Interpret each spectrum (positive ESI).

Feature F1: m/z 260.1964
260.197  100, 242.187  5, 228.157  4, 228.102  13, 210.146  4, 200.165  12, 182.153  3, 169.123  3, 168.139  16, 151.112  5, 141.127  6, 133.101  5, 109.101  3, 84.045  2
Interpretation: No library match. No formula scored well. Low-mass fragments fit 169.123 C10H17O2+, 168.139 C10H18NO+, 151.112 C10H15O+, 141.127 C9H17O+, 109.101 C8H13+, 84.045 C4H6NO+. Often a marker: 84.045 (glutamate or glutamine fragment); isomers are possible. Eluted at 298 s.

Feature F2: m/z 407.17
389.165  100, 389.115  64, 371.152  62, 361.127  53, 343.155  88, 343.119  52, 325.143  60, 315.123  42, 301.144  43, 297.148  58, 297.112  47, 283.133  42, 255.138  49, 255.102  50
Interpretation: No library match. No formula scored well. Eluted at 300 s.

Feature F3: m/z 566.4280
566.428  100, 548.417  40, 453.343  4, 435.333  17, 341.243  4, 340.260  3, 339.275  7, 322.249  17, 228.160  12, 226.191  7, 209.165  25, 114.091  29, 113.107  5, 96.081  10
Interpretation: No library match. No formula scored well. Low-mass fragments fit 114.091 C6H12NO+, 113.107 C6H13N2+, 96.081 C6H10N+. Eluted at 303 s.

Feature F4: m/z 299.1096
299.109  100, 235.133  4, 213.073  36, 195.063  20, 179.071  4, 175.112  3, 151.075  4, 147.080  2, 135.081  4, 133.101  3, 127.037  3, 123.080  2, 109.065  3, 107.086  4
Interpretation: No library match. No formula scored well. Low-mass fragments fit 135.081 C9H11O+, 133.101 C10H13+, 123.080 C8H11O+, 109.065 C7H9O+, 107.086 C8H11+. Eluted at 307 s.

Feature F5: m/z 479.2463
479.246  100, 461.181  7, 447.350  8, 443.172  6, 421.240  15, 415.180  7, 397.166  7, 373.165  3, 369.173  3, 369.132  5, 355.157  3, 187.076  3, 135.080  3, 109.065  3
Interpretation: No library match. No formula scored well. Low-mass fragments fit 135.080 C9H11O+, 109.065 C7H9O+. Eluted at 313 s.

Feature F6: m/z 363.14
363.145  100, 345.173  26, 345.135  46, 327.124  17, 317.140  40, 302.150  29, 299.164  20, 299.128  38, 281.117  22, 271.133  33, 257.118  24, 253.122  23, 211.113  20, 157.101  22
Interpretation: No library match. No formula scored well. Low-mass fragments fit 157.101 C12H13+. Eluted at 314 s.

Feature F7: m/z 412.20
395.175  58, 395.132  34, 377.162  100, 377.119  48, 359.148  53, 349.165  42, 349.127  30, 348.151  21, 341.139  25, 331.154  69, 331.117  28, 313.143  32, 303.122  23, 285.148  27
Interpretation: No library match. No formula scored well. Eluted at 315 s.

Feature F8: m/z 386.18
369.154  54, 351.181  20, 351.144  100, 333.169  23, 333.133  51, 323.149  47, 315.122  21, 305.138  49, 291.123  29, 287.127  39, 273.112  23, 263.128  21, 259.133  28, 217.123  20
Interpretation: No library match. No formula scored well. Eluted at 318 s.

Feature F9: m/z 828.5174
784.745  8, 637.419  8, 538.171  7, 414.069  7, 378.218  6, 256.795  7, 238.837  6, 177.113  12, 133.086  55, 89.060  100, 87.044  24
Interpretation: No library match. No formula scored well. Low-mass fragments fit 133.086 C6H13O3+, 89.060 C4H9O2+, 87.044 C4H7O2+. Often a marker: 133.086 (polyethylene glycol unit), 89.060 (polyethylene glycol unit); isomers are possible. Eluted at 320 s.

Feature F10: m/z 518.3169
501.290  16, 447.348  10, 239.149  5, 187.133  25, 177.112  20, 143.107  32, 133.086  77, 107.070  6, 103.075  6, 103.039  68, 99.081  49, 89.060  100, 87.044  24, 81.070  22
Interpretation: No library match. No formula scored well. Low-mass fragments fit 143.107 C8H15O2+, 133.086 C6H13O3+, 107.070 C4H11O3+, 103.075 C5H11O2+, 103.039 C4H7O3+, 99.081 C6H11O+, 89.060 C4H9O2+, 87.044 C4H7O2+, 81.070 C6H9+. Often a marker: 133.086 (polyethylene glycol unit), 89.060 (polyethylene glycol unit); isomers are possible. Eluted at 321 s.

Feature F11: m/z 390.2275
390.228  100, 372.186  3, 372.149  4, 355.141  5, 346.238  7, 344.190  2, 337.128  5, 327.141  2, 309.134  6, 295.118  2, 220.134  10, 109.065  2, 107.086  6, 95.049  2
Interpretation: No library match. No formula scored well. Low-mass fragments fit 109.065 C7H9O+, 107.086 C8H11+, 95.049 C6H7O+. Eluted at 326 s.

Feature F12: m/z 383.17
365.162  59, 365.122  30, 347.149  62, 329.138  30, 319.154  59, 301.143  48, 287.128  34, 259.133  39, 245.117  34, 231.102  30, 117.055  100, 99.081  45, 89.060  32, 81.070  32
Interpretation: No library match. No formula scored well. Low-mass fragments fit 117.055 C5H9O3+, 99.081 C6H11O+, 89.060 C4H9O2+, 81.070 C6H9+. Often a marker: 89.060 (polyethylene glycol unit); isomers are possible. Eluted at 328 s.

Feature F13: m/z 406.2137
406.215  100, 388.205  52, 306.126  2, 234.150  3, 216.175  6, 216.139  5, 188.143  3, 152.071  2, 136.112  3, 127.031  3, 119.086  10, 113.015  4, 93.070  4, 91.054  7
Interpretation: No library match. No formula scored well. Low-mass fragments fit 136.112 C9H14N+, 119.086 C9H11+, 93.070 C7H9+, 91.054 C7H7+. Eluted at 335 s.

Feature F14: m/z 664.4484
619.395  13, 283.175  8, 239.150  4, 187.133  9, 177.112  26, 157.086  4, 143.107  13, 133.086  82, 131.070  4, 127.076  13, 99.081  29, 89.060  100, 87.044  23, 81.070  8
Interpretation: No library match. No formula scored well. Low-mass fragments fit 143.107 C8H15O2+, 133.086 C6H13O3+, 127.076 C7H11O2+, 99.081 C6H11O+, 89.060 C4H9O2+, 87.044 C4H7O2+, 81.070 C6H9+. Often a marker: 133.086 (polyethylene glycol unit), 89.060 (polyethylene glycol unit); isomers are possible. Eluted at 338 s.

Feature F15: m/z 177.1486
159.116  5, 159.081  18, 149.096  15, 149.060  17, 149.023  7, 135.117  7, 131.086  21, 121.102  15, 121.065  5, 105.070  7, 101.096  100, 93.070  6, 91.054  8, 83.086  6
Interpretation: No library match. No formula scored well. Low-mass fragments fit 101.096 C6H13O+. Eluted at 340 s.

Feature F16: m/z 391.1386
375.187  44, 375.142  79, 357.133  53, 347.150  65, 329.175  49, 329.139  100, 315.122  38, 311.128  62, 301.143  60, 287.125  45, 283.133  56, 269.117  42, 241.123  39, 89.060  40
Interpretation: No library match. No formula scored well. Low-mass fragments fit 89.060 C4H9O2+. Often a marker: 89.060 (polyethylene glycol unit); isomers are possible. Eluted at 342 s.

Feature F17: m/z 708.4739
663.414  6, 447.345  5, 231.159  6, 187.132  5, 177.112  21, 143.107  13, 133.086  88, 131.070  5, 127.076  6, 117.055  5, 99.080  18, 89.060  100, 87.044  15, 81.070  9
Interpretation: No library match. No formula scored well. Low-mass fragments fit 143.107 C8H15O2+, 133.086 C6H13O3+, 127.076 C7H11O2+, 117.055 C5H9O3+, 99.080 C6H11O+, 89.060 C4H9O2+, 87.044 C4H7O2+, 81.070 C6H9+. Often a marker: 133.086 (polyethylene glycol unit), 89.060 (polyethylene glycol unit); isomers are possible. Eluted at 349 s.

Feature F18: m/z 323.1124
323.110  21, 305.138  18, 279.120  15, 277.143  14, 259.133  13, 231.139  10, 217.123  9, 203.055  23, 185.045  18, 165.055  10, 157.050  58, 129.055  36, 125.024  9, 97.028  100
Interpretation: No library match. No formula scored well. Low-mass fragments fit 157.050 C7H9O4+, 129.055 C6H9O3+, 125.024 C6H5O3+, 97.028 C5H5O2+. Eluted at 355 s.

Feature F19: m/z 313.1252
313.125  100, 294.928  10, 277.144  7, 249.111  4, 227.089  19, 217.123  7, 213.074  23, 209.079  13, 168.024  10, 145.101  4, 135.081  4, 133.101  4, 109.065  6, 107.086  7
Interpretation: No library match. No formula scored well. Low-mass fragments fit 145.101 C11H13+, 135.081 C9H11O+, 133.101 C10H13+, 109.065 C7H9O+, 107.086 C8H11+. Eluted at 355 s.

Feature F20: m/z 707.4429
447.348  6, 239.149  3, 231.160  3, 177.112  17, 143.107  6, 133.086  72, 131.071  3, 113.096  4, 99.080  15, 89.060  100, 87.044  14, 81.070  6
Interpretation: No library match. No formula scored well. Low-mass fragments fit 143.107 C8H15O2+, 133.086 C6H13O3+, 99.080 C6H11O+, 89.060 C4H9O2+, 87.044 C4H7O2+, 81.070 C6H9+. Often a marker: 133.086 (polyethylene glycol unit), 89.060 (polyethylene glycol unit); isomers are possible. Eluted at 356 s.

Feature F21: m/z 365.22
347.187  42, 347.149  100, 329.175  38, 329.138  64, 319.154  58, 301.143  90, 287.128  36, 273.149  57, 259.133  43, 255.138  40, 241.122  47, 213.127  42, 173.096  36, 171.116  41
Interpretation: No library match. No formula scored well. Eluted at 356 s.

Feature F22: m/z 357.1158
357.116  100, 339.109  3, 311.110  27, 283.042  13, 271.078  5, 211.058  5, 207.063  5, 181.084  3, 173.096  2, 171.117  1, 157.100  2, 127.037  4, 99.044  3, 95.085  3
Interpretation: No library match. No formula scored well. Low-mass fragments fit 171.117 C13H15+, 99.044 C5H7O2+, 95.085 C7H11+. Eluted at 360 s.

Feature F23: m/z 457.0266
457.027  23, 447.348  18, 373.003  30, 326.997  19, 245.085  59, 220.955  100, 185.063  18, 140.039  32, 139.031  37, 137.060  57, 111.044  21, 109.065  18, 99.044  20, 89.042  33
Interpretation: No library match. No formula scored well. Low-mass fragments fit 137.060 C8H9O2+, 111.044 C6H7O2+, 109.065 C7H9O+, 99.044 C5H7O2+. Eluted at 362 s.

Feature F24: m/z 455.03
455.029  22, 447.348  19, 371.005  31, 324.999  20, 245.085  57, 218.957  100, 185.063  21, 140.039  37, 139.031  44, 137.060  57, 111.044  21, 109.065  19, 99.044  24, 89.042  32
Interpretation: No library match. No formula scored well. Low-mass fragments fit 137.060 C8H9O2+, 111.044 C6H7O2+, 109.065 C7H9O+, 99.044 C5H7O2+. Eluted at 362 s.

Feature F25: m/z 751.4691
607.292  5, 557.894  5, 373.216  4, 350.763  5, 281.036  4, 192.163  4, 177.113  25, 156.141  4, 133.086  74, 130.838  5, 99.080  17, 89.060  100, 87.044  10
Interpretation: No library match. No formula scored well. Low-mass fragments fit 133.086 C6H13O3+, 99.080 C6H11O+, 89.060 C4H9O2+, 87.044 C4H7O2+. Often a marker: 133.086 (polyethylene glycol unit), 89.060 (polyethylene glycol unit); isomers are possible. Eluted at 362 s.

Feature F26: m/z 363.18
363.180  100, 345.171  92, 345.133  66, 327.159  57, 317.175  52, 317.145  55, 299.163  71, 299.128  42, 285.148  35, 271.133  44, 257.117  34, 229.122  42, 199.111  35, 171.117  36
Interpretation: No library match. No formula scored well. Low-mass fragments fit 171.117 C13H15+. Eluted at 366 s.

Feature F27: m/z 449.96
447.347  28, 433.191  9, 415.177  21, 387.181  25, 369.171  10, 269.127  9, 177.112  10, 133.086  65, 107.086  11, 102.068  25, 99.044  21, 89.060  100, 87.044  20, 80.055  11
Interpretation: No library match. No formula scored well. Low-mass fragments fit 133.086 C6H13O3+, 107.086 C8H11+, 99.044 C5H7O2+, 89.060 C4H9O2+, 87.044 C4H7O2+. Often a marker: 133.086 (polyethylene glycol unit), 89.060 (polyethylene glycol unit); isomers are possible. Eluted at 371 s.

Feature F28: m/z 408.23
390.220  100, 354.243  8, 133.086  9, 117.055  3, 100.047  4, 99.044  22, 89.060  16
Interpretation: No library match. No formula scored well. Low-mass fragments fit 133.086 C6H13O3+, 99.044 C5H7O2+, 89.060 C4H9O2+. Often a marker: 89.060 (polyethylene glycol unit); isomers are possible. Eluted at 371 s.

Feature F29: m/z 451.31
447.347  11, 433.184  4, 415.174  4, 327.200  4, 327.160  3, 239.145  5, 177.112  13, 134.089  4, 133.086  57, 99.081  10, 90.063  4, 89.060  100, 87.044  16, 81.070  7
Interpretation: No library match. No formula scored well. Low-mass fragments fit 133.086 C6H13O3+, 99.081 C6H11O+, 89.060 C4H9O2+, 87.044 C4H7O2+, 81.070 C6H9+. Often a marker: 133.086 (polyethylene glycol unit), 89.060 (polyethylene glycol unit); isomers are possible. Eluted at 372 s.

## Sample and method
Source given for the study: environmental samples
Instrument: Q Exactive
Preparation in this study: Dissolved organic matter extracted by solid phase extraction (PPL); untargeted LC-MS/MS on a Q Exactive.
Material: coral reef dissolved organic matter (PPL extract)
Extract: solid phase extraction PPL
Setting: coral reef incubation experiment
Dataset: Coral reef DOM - REACTOME Hawaii 2017
Accession: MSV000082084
